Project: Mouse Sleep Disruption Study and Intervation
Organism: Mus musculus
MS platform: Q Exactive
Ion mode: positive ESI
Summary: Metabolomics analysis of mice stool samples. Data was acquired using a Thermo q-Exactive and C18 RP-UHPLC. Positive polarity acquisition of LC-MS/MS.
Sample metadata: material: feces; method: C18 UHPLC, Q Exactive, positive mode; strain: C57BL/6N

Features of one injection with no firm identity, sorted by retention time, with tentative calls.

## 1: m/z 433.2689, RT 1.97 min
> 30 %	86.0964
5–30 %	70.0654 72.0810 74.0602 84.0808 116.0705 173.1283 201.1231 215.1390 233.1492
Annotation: Low-mass fragments fit 116.0705 C5H10NO2+, 86.0964 C5H12N+, 84.0808 C5H10N+, 74.0602 C3H8NO+, 72.0810 C4H10N+, 70.0654 C4H8N+. Commonly read as 86.0964 (leucine or isoleucine immonium), 70.0654 (proline immonium), though other structures fit. Tentative formulas, best first: C24H37N2O5+ (score 0.34, explains 90%).

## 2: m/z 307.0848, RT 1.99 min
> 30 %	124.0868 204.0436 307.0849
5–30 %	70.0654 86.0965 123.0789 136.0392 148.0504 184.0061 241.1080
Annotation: [M+H]+ of C13H14N4O3S, probably Cc1cc(C)nc(NS(=O)(=O)c2ccc(NC=O)cc2)n1. Likely class: Benzene and substituted derivatives.
Chance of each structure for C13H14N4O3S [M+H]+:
  Cc1cc(C)nc(NS(=O)(=O)c2ccc(NC=O)cc2)n1 (0.71)
  none of these (0.29)
Peak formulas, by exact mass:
  70.0654: C4H8N+
  123.0789: C6H9N3+•
  124.0868: C6H10N3+ (C7H5NO3S lost)
  136.0392: C7H6NO2+ (C6H9N3OS lost)
  148.0504: C7H6N3O+ (C6H9NO2S lost)
  184.0061: C7H6NO3S+ (C6H9N3 lost)
  204.0436: C6H10N3O3S+ (C7H5N lost)
  241.1080: C13H13N4O+ (H2O2S lost)
  307.0849: C13H15N4O3S+ (precursor)

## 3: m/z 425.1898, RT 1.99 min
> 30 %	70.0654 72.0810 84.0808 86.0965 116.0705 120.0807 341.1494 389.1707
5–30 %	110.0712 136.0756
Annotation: C20H29N2O8+; most likely C20H28N2O8 as [M+H]+. No structure assigned. Likely class: Carboxylic acids and derivatives.
Chance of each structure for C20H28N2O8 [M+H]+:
  O=C(CNC(Cc1ccccc1)C(=O)N1CCCC1C(=O)O)C(O)C(O)C(O)CO (in silico) (0.12)
  O=C(O)C1CCCN1C(=O)C(Cc1ccccc1)NCC1(O)OC(CO)C(O)C1O (in silico) (0.04)
  none of these (0.84)
Peak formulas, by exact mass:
  70.0654: C4H8N+
  72.0810: C4H10N+
  84.0808: C5H10N+
  86.0965: C5H12N+
  116.0705: C5H10NO2+
  136.0756: C8H10NO+
  341.1494: C19H21N2O4+ (CH8O4 lost)
  389.1707: C20H25N2O6+ (2 H2O lost)

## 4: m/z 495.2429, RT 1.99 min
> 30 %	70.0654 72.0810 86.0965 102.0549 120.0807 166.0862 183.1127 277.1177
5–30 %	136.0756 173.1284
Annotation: C23H35N4O8+; most likely C23H34N4O8 as [M+H]+. No structure assigned. A better scan would help confirm this.
Peak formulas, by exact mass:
  70.0654: C4H8N+
  72.0810: C4H10N+
  86.0965: C5H12N+
  102.0549: C4H8NO2+
  136.0756: C8H10NO+
  166.0862: C9H12NO2+
  173.1284: C8H17N2O2+
  183.1127: C9H15N2O2+
  277.1177: C14H17N2O4+

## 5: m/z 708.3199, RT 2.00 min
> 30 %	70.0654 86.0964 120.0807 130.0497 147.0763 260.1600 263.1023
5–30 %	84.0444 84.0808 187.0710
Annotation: C31H46N7O12+; most likely C31H45N7O12 as [M+H]+. No structure assigned.
Peak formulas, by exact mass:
  70.0654: C4H8N+
  84.0444: C4H6NO+
  84.0808: C5H10N+
  86.0964: C5H12N+
  130.0497: C5H8NO3+
  147.0763: C5H11N2O3+
  187.0710: C7H11N2O4+

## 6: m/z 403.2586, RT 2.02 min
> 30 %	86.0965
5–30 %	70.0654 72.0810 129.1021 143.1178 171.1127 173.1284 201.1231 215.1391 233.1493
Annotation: Tentative formulas, best first: C23H35N2O4+ (score 0.76, explains 91%). If right, neutral C23H34N2O4, [M+H]+. If C23H35N2O4+: peaks explained: 233.1493 C10H21N2O4+, 215.1391 C10H19N2O3+, 201.1231 C9H17N2O3+, 173.1284 C8H17N2O2+, 171.1127 C8H15N2O2+, 143.1178 C7H15N2O+, 86.0965 C5H12N+, 72.0810 C4H10N+, 70.0654 C4H8N+.

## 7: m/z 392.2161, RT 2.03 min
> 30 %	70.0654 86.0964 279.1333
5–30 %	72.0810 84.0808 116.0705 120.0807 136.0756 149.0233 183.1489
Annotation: C20H30N3O5+; most likely C20H29N3O5 as [M+H]+. No structure assigned.
Peak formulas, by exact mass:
  70.0654: C4H8N+
  72.0810: C4H10N+
  84.0808: C5H10N+
  86.0964: C5H12N+
  116.0705: C5H10NO2+
  136.0756: C8H10NO+
  149.0233: C8H5O3+
  183.1489: C10H19N2O+
  279.1333: C14H19N2O4+ (C6H11NO lost)

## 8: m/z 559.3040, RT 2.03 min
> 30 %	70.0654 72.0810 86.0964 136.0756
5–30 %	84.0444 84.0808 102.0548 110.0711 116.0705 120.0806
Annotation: C24H43N6O9+; most likely C24H42N6O9 as [M+H]+. No structure assigned. A better scan would help confirm this.
Peak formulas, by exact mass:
  70.0654: C4H8N+
  72.0810: C4H10N+
  84.0444: C4H6NO+
  84.0808: C5H10N+
  86.0964: C5H12N+
  102.0548: C4H8NO2+
  110.0711: C5H8N3+
  116.0705: C5H10NO2+
  136.0756: C8H10NO+

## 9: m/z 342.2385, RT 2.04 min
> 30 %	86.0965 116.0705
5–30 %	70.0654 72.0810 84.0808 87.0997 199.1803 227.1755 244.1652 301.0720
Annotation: Tentatively Ile-Ile-Pro, CCC(C)C(N)C(=O)NC(C(=O)N1CCCC1C(=O)O)C(C)CC or a related isomer (C17H31N3O4, [M+H]+). Likely class: Carboxylic acids and derivatives.
Chance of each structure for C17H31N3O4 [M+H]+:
  Ile-Ile-Pro, CCC(C)C(N)C(=O)NC(C(=O)N1CCCC1C(=O)O)C(C)CC (0.25)
  Ile-Leu-Pro, CCC(C)C(N)C(=O)NC(CC(C)C)C(=O)N1CCCC1C(=O)O (0.08)
  Leu-Ile-Pro, CCC(C)C(NC(=O)C(N)CC(C)C)C(=O)N1CCCC1C(=O)O (0.05)
  Leu-Leu-Pro, CC(C)CC(N)C(=O)NC(CC(C)C)C(=O)N1CCCC1C(=O)O (0.05)
  none of these (0.57)
Peak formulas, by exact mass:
  70.0654: C4H8N+
  72.0810: C4H10N+
  84.0808: C5H10N+
  86.0965: C5H12N+
  116.0705: C5H10NO2+
  199.1803: C11H23N2O+ (C6H9NO3 lost)
  227.1755: C12H23N2O2+ (C5H9NO2 lost)
  244.1652: C11H22N3O3+ (C6H10O lost)

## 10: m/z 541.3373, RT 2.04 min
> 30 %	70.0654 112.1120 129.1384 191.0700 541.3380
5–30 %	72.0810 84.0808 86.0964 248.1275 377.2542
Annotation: C30H45N4O5+; most likely C30H44N4O5 as [M+H]+. No structure assigned.
Chance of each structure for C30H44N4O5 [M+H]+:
  COc1ccc(C=CC(=O)NCCCNCCCCNCCCNC(=O)CCc2ccc(O)cc2)cc1OC (in silico) (0.06)
  COc1ccc(C=CC(=O)NCCCNCCCCN(CCCN)C(=O)CCc2ccc(O)cc2)cc1OC (in silico) (0.04)
  none of these (0.90)
Peak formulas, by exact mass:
  70.0654: C4H8N+
  72.0810: C4H10N+
  84.0808: C5H10N+
  86.0964: C5H12N+
  112.1120: C7H14N+
  129.1384: C7H17N2+
  191.0700: C11H11O3+
  248.1275: C14H18NO3+
  377.2542: C20H33N4O3+ (C10H12O2 lost)
  541.3380: C30H45N4O5+ (precursor)

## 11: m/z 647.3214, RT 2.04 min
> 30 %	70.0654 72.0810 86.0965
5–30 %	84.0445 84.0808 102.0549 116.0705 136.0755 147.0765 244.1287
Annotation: Tentative composition C27H47N6O12+. A better scan would help confirm this.
Peak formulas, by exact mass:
  70.0654: C4H8N+
  72.0810: C4H10N+
  84.0445: C4H6NO+
  84.0808: C5H10N+
  86.0965: C5H12N+
  102.0549: C4H8NO2+
  116.0705: C5H10NO2+
  136.0755: C8H10NO+
  147.0765: C5H11N2O3+
  244.1287: C10H18N3O4+

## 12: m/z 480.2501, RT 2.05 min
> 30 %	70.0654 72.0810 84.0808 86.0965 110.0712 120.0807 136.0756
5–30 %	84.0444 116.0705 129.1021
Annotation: Low-mass fragments fit 116.0705 C5H10NO2+, 86.0965 C5H12N+, 84.0808 C5H10N+, 84.0444 C4H6NO+, 72.0810 C4H10N+, 70.0654 C4H8N+. Commonly read as 86.0965 (leucine or isoleucine immonium), 84.0808 (lysine or pipecolate immonium), 84.0444 (glutamate or glutamine fragment), though other structures fit.

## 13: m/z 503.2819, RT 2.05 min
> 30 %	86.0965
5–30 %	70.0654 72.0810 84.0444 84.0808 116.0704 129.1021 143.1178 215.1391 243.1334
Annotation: Low-mass fragments fit 116.0704 C5H10NO2+, 86.0965 C5H12N+, 84.0808 C5H10N+, 84.0444 C4H6NO+, 72.0810 C4H10N+, 70.0654 C4H8N+. Commonly read as 86.0965 (leucine or isoleucine immonium), 70.0654 (proline immonium), though other structures fit.

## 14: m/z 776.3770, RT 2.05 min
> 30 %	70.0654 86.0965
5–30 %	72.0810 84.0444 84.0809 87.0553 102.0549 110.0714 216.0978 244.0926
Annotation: Tentative composition C36H54N7O12+. Another ion of the same compound would help confirm this.
Peak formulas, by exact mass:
  70.0654: C4H8N+
  72.0810: C4H10N+
  84.0444: C4H6NO+
  84.0809: C5H10N+
  86.0965: C5H12N+
  87.0553: C3H7N2O+
  102.0549: C4H8NO2+
  110.0714: C5H8N3+

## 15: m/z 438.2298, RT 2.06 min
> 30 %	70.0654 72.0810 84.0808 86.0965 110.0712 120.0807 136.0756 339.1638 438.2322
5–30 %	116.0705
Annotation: C18H33N5NaO6+; most likely C18H33N5O6 as [M+Na]+. No structure assigned.
Peak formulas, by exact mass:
  70.0654: C4H8N+
  72.0810: C4H10N+
  84.0808: C5H10N+
  86.0965: C5H12N+
  110.0712: C5H8N3+
  116.0705: C5H10NO2+
  136.0756: C8H10NO+
  339.1638: C13H24N4NaO5+ (C5H9NO lost)
  438.2322: C18H33N5NaO6+ (precursor)

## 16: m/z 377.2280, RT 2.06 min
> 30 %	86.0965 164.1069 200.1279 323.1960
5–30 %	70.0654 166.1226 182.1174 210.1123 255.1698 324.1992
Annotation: C17H33N2O7+; most likely C17H32N2O7 as [M+H]+. No structure assigned.
Peak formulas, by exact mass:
  70.0654: C4H8N+
  86.0965: C5H12N+
  164.1069: C10H14NO+
  166.1226: C10H16NO+
  182.1174: C10H16NO2+ (C7H17NO5 lost)
  200.1279: C10H18NO3+ (C7H15NO4 lost)
  255.1698: C13H23N2O3+ (C4H10O4 lost)
  323.1960: C17H27N2O4+ (3 H2O lost)

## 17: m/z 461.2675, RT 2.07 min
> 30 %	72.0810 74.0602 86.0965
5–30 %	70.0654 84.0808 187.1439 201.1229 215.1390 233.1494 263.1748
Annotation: Low-mass fragments fit 86.0965 C5H12N+, 84.0808 C5H10N+, 74.0602 C3H8NO+, 72.0810 C4H10N+, 70.0654 C4H8N+. Commonly read as 86.0965 (leucine or isoleucine immonium), 84.0808 (lysine or pipecolate immonium), 70.0654 (proline immonium), though other structures fit. Tentative formulas, best first: C22H41N2O6S+ (score 0.13, explains 96%).

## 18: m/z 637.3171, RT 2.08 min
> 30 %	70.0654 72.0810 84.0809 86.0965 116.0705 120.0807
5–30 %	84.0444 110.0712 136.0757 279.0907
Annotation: C27H46N6NaO10+; most likely C27H46N6O10 as [M+Na]+. No structure assigned. Another ion of the same compound would help confirm this.
Peak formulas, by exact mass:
  70.0654: C4H8N+
  72.0810: C4H10N+
  84.0444: C4H6NO+
  84.0809: C5H10N+
  86.0965: C5H12N+
  110.0712: C5H8N3+
  116.0705: C5H10NO2+
  136.0757: C8H10NO+

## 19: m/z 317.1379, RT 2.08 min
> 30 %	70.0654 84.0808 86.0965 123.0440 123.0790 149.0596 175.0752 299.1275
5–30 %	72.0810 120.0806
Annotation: Precursor loses H2O to 299.1275. Low-mass fragments fit 86.0965 C5H12N+, 84.0808 C5H10N+, 72.0810 C4H10N+, 70.0654 C4H8N+. Commonly read as 86.0965 (leucine or isoleucine immonium), 84.0808 (lysine or pipecolate immonium), 70.0654 (proline immonium), though other structures fit. Tentative formulas, best first: C12H22N4O4P+ (score 0.16, explains 97%).

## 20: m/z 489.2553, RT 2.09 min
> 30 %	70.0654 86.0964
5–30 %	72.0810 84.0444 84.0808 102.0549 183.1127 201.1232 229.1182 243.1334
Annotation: Tentative composition C21H37N4O9+. A better scan would help confirm this.
Peak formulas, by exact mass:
  70.0654: C4H8N+
  72.0810: C4H10N+
  84.0444: C4H6NO+
  84.0808: C5H10N+
  86.0964: C5H12N+
  102.0549: C4H8NO2+
  183.1127: C9H15N2O2+
  201.1232: C9H17N2O3+
  229.1182: C10H17N2O4+
  243.1334: C11H19N2O4+

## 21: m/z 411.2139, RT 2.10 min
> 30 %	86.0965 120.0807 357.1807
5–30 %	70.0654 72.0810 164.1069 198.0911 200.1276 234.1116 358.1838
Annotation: C20H31N2O7+; most likely C20H30N2O7 as [M+H]+. No structure assigned. Likely class: Carboxylic acids and derivatives.
Peak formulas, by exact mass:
  70.0654: C4H8N+
  72.0810: C4H10N+
  86.0965: C5H12N+
  164.1069: C10H14NO+
  198.0911: C13H12NO+
  200.1276: C10H18NO3+
  234.1116: C13H16NO3+ (C7H15NO4 lost)
  357.1807: C20H25N2O4+ (3 H2O lost)

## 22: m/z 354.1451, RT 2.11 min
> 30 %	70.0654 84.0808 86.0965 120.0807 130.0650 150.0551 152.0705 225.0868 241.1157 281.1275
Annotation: C19H20N3O4+; most likely C19H19N3O4 as [M+H]+. No structure assigned. A better scan would help confirm this.
Chance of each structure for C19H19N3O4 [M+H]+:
  Cc1ncc(CO)c(C2NC(C(=O)O)Cc3c2[nH]c2ccccc32)c1O (0.33)
  Cc1ncc(CO)c(C=NC(Cc2c[nH]c3ccccc23)C(=O)O)c1O (0.07)
  none of these (0.60)
Peak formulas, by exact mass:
  70.0654: C4H8N+
  84.0808: C5H10N+
  86.0965: C5H12N+
  130.0650: C9H8N+
  150.0551: C8H8NO2+
  152.0705: C8H10NO2+
  225.0868: C10H13N2O4+ (C9H7N lost)
  281.1275: C17H17N2O2+ (C2H3NO2 lost)

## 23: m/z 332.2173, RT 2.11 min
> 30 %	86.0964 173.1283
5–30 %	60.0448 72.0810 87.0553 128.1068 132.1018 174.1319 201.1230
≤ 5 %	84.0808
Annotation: Tentatively Ser-Ile-Leu, CCC(C)C(NC(=O)C(N)CO)C(=O)NC(CC(C)C)C(=O)O or a related isomer (C15H29N3O5, [M+H]+). Likely class: Carboxylic acids and derivatives.
Chance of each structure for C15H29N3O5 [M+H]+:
  Ser-Ile-Ile, CCC(C)C(NC(=O)C(NC(=O)C(N)CO)C(C)CC)C(=O)O (0.16)
  Ser-Ile-Leu, CCC(C)C(NC(=O)C(N)CO)C(=O)NC(CC(C)C)C(=O)O (0.10)
  Ser-Leu-Leu, CC(C)CC(NC(=O)C(CC(C)C)NC(=O)C(N)CO)C(=O)O (0.04)
  Ser-Leu-Ile, CCC(C)C(NC(=O)C(CC(C)C)NC(=O)C(N)CO)C(=O)O (0.04)
  none of these (0.66)
Peak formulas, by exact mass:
  60.0448: C2H6NO+
  72.0810: C4H10N+
  86.0964: C5H12N+
  87.0553: C3H7N2O+
  128.1068: C7H14NO+
  132.1018: C6H14NO2+
  173.1283: C8H17N2O2+ (C7H13NO3 lost)
  201.1230: C9H17N2O3+ (C6H13NO2 lost)

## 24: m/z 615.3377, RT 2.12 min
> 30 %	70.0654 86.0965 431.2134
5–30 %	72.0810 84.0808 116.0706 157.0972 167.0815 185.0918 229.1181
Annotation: C27H47N6O10+; most likely C27H46N6O10 as [M+H]+. No structure assigned. A better scan would help confirm this.
Peak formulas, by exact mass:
  70.0654: C4H8N+
  72.0810: C4H10N+
  84.0808: C5H10N+
  86.0965: C5H12N+
  116.0706: C5H10NO2+
  157.0972: C7H13N2O2+
  167.0815: C8H11N2O2+
  185.0918: C8H13N2O3+
  431.2134: C18H31N4O8+ (C9H16N2O2 lost)

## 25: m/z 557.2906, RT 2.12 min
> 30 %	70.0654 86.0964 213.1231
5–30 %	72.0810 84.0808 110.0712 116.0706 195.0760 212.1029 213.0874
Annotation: C24H41N6O9+; most likely C24H40N6O9 as [M+H]+. No structure assigned.
Peak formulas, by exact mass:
  70.0654: C4H8N+
  72.0810: C4H10N+
  84.0808: C5H10N+
  86.0964: C5H12N+
  110.0712: C5H8N3+
  116.0706: C5H10NO2+
  195.0760: C9H11N2O3+
  212.1029: C9H14N3O3+
  213.1231: C10H17N2O3+

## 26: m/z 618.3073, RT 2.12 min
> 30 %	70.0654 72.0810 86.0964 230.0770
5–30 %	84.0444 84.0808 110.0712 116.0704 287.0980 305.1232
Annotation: Low-mass fragments fit 116.0704 C5H10NO2+, 86.0964 C5H12N+, 84.0808 C5H10N+, 84.0444 C4H6NO+, 72.0810 C4H10N+, 70.0654 C4H8N+. Commonly read as 86.0964 (leucine or isoleucine immonium), 84.0808 (lysine or pipecolate immonium), 84.0444 (glutamate or glutamine fragment), though other structures fit.

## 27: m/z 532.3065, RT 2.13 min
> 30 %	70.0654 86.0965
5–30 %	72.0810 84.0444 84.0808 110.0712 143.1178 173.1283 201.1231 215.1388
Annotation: Tentative composition C25H43N5NaO6+. A better scan would help confirm this.
Peak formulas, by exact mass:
  70.0654: C4H8N+
  72.0810: C4H10N+
  84.0444: C4H6NO+
  84.0808: C5H10N+
  86.0965: C5H12N+
  110.0712: C5H8N3+
  143.1178: C7H15N2O+
  173.1283: C8H17N2O2+
  201.1231: C9H17N2O3+
  215.1388: C10H19N2O3+

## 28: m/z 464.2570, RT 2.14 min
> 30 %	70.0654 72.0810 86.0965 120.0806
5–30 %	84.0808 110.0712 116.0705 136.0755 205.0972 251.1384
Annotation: Low-mass fragments fit 116.0705 C5H10NO2+, 86.0965 C5H12N+, 84.0808 C5H10N+, 72.0810 C4H10N+, 70.0654 C4H8N+. Commonly read as 86.0965 (leucine or isoleucine immonium), 84.0808 (lysine or pipecolate immonium), 70.0654 (proline immonium), though other structures fit. Tentative formulas, best first: C24H38N3O4S+ (score 0.14, explains 100%).

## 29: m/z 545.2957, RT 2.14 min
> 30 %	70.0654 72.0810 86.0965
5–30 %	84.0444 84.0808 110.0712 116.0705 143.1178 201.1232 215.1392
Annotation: C23H41N6O9+; most likely C23H40N6O9 as [M+H]+. No structure assigned. A better scan would help confirm this.
Peak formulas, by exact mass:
  70.0654: C4H8N+
  72.0810: C4H10N+
  84.0444: C4H6NO+
  84.0808: C5H10N+
  86.0965: C5H12N+
  110.0712: C5H8N3+
  116.0705: C5H10NO2+
  143.1178: C7H15N2O+
  201.1232: C9H17N2O3+
  215.1392: C10H19N2O3+

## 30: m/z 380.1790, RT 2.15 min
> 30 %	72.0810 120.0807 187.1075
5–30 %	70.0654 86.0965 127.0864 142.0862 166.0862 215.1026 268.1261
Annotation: Tentatively Asp-Val-Phe, CC(C)C(NC(=O)C(N)CC(=O)O)C(=O)NC(Cc1ccccc1)C(=O)O or a related isomer (C18H25N3O6, [M+H]+). Likely class: Polypeptides.
Chance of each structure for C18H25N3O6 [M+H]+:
  Asp-Val-Phe, CC(C)C(NC(=O)C(N)CC(=O)O)C(=O)NC(Cc1ccccc1)C(=O)O (0.66)
  none of these (0.34)
Peak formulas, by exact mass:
  70.0654: C4H8N+
  72.0810: C4H10N+
  86.0965: C5H12N+
  127.0864: C6H11N2O+
  142.0862: C7H12NO2+
  166.0862: C9H12NO2+
  187.1075: C8H15N2O3+ (C10H11NO3 lost)
  215.1026: C9H15N2O4+ (C9H11NO2 lost)

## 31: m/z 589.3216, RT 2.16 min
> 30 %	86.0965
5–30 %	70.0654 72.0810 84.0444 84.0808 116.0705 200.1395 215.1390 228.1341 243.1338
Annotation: Low-mass fragments fit 116.0705 C5H10NO2+, 86.0965 C5H12N+, 84.0808 C5H10N+, 84.0444 C4H6NO+, 72.0810 C4H10N+, 70.0654 C4H8N+. Commonly read as 86.0965 (leucine or isoleucine immonium), 70.0654 (proline immonium), though other structures fit.

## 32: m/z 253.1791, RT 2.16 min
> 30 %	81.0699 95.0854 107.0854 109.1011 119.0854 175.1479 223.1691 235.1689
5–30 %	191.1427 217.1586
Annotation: Precursor loses H2O to 235.1689, CH2O to 223.1691, 2 H2O to 217.1586. Low-mass fragments fit 119.0854 C9H11+, 109.1011 C8H13+, 107.0854 C8H11+, 95.0854 C7H11+, 81.0699 C6H9+.

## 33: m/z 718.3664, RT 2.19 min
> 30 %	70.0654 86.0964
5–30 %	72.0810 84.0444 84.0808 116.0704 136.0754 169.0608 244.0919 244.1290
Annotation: Low-mass fragments fit 116.0704 C5H10NO2+, 86.0964 C5H12N+, 84.0808 C5H10N+, 84.0444 C4H6NO+, 72.0810 C4H10N+, 70.0654 C4H8N+. Commonly read as 86.0964 (leucine or isoleucine immonium), 84.0808 (lysine or pipecolate immonium), 70.0654 (proline immonium), though other structures fit.

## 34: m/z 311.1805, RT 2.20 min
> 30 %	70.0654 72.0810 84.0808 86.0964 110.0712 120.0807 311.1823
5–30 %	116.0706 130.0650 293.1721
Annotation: Low-mass fragments fit 116.0706 C5H10NO2+, 86.0964 C5H12N+, 84.0808 C5H10N+, 72.0810 C4H10N+, 70.0654 C4H8N+. Commonly read as 86.0964 (leucine or isoleucine immonium), 84.0808 (lysine or pipecolate immonium), 70.0654 (proline immonium), though other structures fit. Tentative formulas, best first: C12H27N2O7+ (score 0.31, explains 87%).
